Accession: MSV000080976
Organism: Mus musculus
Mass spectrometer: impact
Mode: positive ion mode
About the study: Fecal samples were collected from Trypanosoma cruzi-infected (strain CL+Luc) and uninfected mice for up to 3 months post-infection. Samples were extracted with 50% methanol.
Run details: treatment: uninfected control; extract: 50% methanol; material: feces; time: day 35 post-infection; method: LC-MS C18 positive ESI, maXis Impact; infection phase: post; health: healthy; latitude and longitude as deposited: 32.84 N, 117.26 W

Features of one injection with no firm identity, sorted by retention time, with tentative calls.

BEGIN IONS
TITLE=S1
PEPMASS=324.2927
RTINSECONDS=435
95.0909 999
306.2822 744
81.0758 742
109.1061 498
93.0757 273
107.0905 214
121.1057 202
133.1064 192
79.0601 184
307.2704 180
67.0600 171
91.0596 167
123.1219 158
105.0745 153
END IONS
Mass differences fit H2O to 306.2822. Composition C20H38NO2+; not identified further. This scan alone may not settle the call. Much of the strong signal is not assigned to this ion.

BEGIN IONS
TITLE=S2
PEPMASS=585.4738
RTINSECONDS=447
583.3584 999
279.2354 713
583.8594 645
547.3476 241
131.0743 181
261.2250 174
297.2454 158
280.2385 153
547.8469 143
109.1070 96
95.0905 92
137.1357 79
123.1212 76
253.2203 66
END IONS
Tentative composition C34H65O7+. This scan alone may not settle the call. Much of the strong signal is not assigned to this ion.

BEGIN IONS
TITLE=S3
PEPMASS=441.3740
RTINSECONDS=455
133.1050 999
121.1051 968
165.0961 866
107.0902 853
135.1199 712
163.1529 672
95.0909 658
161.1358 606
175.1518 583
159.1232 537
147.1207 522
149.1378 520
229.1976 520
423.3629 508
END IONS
Mass differences fit H2O to 423.3629. Composition C30H49O2+; not identified further. This scan alone may not settle the call. Much of the strong signal is not assigned to this ion.

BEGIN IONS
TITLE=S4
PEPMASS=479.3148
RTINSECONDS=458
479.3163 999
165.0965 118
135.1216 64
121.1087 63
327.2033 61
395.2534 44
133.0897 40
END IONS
Tentative composition C29H44NaO4+. This scan alone may not settle the call.

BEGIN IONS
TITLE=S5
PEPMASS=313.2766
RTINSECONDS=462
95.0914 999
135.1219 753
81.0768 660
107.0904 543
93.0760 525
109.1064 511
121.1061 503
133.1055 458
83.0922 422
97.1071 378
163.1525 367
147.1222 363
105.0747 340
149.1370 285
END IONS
Tentative composition C19H37O3+. This scan alone may not settle the call. Much of the strong signal is not assigned to this ion.

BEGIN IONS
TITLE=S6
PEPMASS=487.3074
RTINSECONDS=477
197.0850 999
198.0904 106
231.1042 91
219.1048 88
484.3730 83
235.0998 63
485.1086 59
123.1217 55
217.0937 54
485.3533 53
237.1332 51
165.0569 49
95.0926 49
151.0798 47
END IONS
Composition C29H43O6+; not identified further. This scan alone may not settle the call. Much of the strong signal is not assigned to this ion.

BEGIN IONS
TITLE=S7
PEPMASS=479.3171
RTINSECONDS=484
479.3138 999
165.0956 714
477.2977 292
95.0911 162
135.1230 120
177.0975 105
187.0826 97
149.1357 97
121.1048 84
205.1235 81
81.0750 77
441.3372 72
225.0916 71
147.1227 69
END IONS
Tentative composition C29H44NaO4+.

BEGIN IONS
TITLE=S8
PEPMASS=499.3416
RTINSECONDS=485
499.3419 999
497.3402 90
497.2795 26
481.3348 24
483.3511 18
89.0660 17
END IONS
Tentative composition C29H48NaO5+. This scan alone may not settle the call.
